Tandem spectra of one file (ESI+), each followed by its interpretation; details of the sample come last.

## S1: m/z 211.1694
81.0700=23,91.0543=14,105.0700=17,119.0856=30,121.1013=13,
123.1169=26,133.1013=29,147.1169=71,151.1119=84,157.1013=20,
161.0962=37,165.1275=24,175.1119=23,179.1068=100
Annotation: Composition C13H23O2+; not identified further. This ion alone may not settle the call. Elutes at 17.7 min.
Peak assignments: 165.1275 C11H17O+; 151.1119 C10H15O+; 147.1169 C11H15+; 133.1013 C10H13+; 123.1169 C9H15+; 121.1013 C9H13+; 105.0700 C8H9+; 91.0543 C7H7+; 81.0700 C6H9+

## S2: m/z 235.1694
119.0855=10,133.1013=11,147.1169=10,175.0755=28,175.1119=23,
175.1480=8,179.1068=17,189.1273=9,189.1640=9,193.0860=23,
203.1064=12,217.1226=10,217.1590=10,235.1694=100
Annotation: Composition C15H23O2+; not identified further. Elutes at 17.8 min.
Peak assignments: 235.1694 C15H23O2+ precursor; 217.1590 C15H21O+; 189.1640 C14H21+; 189.1273 C13H17O+; 179.1068 C11H15O2+; 175.1480 C13H19+; 175.1119 C12H15O+; 147.1169 C11H15+; 133.1013 C10H13+; 119.0855 C9H11+

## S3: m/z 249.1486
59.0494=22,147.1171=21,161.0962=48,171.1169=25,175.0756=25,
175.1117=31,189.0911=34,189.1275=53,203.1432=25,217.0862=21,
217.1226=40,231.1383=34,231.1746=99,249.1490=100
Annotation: Ion C15H21O3+, likely [M+H]+ of C15H20O3; structure open. Elutes at 18.0 min.
Peak assignments: 249.1490 C15H21O3+ precursor; 231.1383 C15H19O2+; 217.1226 C14H17O2+; 203.1432 C14H19O+; 189.1275 C13H17O+; 189.0911 C12H13O2+; 175.1117 C12H15O+; 175.0756 C11H11O2+; 171.1169 C13H15+; 161.0962 C11H13O+; 147.1171 C11H15+; 59.0494 C3H7O+

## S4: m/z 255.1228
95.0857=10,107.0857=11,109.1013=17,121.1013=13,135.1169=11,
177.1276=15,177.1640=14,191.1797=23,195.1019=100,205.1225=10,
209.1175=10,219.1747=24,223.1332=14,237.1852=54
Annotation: Tentative composition C13H19O5+. Elutes at 18.2 min.
Peak assignments: 209.1175 C12H17O3+; 195.1019 C11H15O3+; 177.1276 C12H17O+; 135.1169 C10H15+; 121.1013 C9H13+; 109.1013 C8H13+; 107.0857 C8H11+; 95.0857 C7H11+

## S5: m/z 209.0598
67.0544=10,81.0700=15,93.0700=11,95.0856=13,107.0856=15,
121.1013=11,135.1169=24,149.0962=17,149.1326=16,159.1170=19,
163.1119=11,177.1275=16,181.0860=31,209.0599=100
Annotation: Fragments with one fitting formula: 67.0544 C5H7+. No confident formula. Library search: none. Elutes at 18.3 min.

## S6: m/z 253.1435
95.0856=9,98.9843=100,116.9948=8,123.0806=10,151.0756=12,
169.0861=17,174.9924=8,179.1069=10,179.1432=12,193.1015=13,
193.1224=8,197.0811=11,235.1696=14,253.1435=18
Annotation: Tentative composition C14H21O4+. Much of the strong signal is not assigned to this ion. Elutes at 18.4 min.

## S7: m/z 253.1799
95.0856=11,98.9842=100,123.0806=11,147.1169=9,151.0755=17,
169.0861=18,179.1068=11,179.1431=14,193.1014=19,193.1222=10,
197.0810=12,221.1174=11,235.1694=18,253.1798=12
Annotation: Ion C15H25O3+, likely [M+H]+ of C15H24O3; structure open. Elutes at 18.4 min.

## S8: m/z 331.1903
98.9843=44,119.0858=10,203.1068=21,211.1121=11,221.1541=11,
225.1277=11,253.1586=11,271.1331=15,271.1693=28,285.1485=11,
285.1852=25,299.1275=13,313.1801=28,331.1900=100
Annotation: Composition C20H27O4+; not identified further. Elutes at 18.8 min.
Peak assignments: 331.1900 C20H27O4+ precursor; 313.1801 C20H25O3+; 285.1852 C19H25O2+; 285.1485 C18H21O3+; 271.1693 C18H23O2+; 271.1331 C17H19O3+; 253.1586 C18H21O+; 225.1277 C16H17O+; 221.1541 C14H21O2+; 211.1121 C15H15O+; 203.1068 C13H15O2+; 119.0858 C9H11+

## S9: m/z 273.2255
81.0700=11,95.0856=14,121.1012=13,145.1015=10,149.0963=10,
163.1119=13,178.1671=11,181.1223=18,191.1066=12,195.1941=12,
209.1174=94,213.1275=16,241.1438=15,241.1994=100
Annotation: Composition C15H30NO3+; not identified further. What was isolated is the M+1 isotope of that ion. Elutes at 18.9 min.

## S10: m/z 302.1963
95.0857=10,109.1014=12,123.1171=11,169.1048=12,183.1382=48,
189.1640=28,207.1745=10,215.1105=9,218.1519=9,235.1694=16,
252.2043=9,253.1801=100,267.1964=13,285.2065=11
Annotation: Ion C15H28NO5+, likely [M+NH4]+ of C15H24O5; structure open. Elutes at 18.9 min.

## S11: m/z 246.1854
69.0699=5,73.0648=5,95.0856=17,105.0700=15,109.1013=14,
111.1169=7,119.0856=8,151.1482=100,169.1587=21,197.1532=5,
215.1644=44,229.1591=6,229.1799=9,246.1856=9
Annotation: Tentative composition C16H24NO+. Elutes at 19.2 min.
Peak assignments: 246.1856 C16H24NO+ precursor; 229.1591 C16H21O+; 169.1587 C11H21O+; 151.1482 C11H19+; 119.0856 C9H11+; 111.1169 C8H15+; 109.1013 C8H13+; 105.0700 C8H9+; 95.0856 C7H11+; 73.0648 C4H9O+; 69.0699 C5H9+

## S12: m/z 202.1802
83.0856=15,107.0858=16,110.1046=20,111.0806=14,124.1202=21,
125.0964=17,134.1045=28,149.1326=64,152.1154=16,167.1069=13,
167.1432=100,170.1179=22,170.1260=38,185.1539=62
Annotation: Tentatively gamma-Undecalactone, CCCCCCCC1CCC(=O)O1 (C11H20O2, [M+NH4]+). Elutes at 19.3 min.
Candidates for C11H20O2 [M+NH4]+, with the chance of each: gamma-Undecalactone, CCCCCCCC1CCC(=O)O1, p=0.56; CCCCCCC1(C)CCC(=O)O1, p=0.04; other, p=0.40
Peak assignments: 185.1539 C11H21O2+; 167.1432 C11H19O+; 149.1326 C11H17+; 125.0964 C8H13O+; 111.0806 C7H11O+; 107.0858 C8H11+; 83.0856 C6H11+

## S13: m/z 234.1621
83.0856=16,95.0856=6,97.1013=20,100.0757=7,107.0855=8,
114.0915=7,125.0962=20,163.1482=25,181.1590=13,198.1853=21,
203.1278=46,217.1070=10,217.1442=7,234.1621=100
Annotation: Neutral losses: HCl to 198.1853. Fragments with one fitting formula: 163.1482 C12H19+, 125.0962 C8H13O+, 114.0915 C6H12NO+, 107.0855 C8H11+, 100.0757 C5H10NO+, 97.1013 C7H13+, 95.0856 C7H11+, 83.0856 C6H11+. No confident formula. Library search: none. Elutes at 19.4 min.

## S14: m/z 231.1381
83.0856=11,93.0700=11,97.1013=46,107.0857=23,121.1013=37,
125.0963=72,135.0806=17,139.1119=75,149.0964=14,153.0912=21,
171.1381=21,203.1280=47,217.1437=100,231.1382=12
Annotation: Composition C15H19O2+; not identified further. Elutes at 19.4 min.
Peak assignments: 231.1382 C15H19O2+ precursor; 153.0912 C9H13O2+; 149.0964 C10H13O+; 139.1119 C9H15O+; 135.0806 C9H11O+; 125.0963 C8H13O+; 121.1013 C9H13+; 107.0857 C8H11+; 97.1013 C7H13+; 93.0700 C7H9+; 83.0856 C6H11+

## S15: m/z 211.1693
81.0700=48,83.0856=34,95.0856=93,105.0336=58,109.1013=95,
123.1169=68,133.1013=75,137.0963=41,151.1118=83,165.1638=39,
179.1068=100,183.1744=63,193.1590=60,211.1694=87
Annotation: Composition C13H23O2+; not identified further. Elutes at 19.6 min.
Peak assignments: 211.1694 C13H23O2+ precursor; 193.1590 C13H21O+; 183.1744 C12H23O+; 165.1638 C12H21+; 151.1118 C10H15O+; 137.0963 C9H13O+; 133.1013 C10H13+; 123.1169 C9H15+; 109.1013 C8H13+; 95.0856 C7H11+; 83.0856 C6H11+; 81.0700 C6H9+

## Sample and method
Listed for the study as a whole: Synechococcus, environmental samples
Instrument: Q Exactive HF
Preparation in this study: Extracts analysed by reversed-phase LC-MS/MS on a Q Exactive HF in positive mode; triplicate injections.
Material: marine dissolved organic matter
Method: positive mode LC-MS/MS, Q Exactive HF
Dataset: DOM Interlab-LCMS 2021 - Lab24
